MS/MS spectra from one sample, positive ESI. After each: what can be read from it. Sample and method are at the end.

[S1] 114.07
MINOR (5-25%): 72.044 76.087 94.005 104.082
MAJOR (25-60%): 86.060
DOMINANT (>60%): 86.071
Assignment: No formula scored well. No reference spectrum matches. tR 1161 s.

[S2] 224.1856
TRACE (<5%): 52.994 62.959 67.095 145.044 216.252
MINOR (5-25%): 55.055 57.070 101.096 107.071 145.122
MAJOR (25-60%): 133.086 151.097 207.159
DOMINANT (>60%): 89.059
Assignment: No formula scored well. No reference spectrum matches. tR 1159 s.

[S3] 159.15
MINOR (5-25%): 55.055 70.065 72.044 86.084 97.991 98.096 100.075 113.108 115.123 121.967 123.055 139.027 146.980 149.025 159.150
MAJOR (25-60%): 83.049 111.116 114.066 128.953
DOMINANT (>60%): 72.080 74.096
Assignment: Small ions: 115.123 C6H15N2+, 111.116 C8H15+, 100.075 C5H10NO+, 98.096 C6H12N+, 74.096 C4H12N+, 72.080 C4H10N+, 72.044 C3H6NO+, 70.065 C4H8N+, 55.055 C4H7+. No formula scored well. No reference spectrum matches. tR 1166 s.

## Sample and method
Organism: Homo sapiens
Mass spectrometer: Q Exactive
Preparation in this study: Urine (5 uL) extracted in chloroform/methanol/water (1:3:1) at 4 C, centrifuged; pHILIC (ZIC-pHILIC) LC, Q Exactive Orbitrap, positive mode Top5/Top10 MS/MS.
Run details: method: pHILIC, Q Exactive, positive mode MS/MS; smoking: NonSmoker; clinical group: resistant hypertension patients; extract: chloroform/methanol/water (1:3:1); material: urine
Data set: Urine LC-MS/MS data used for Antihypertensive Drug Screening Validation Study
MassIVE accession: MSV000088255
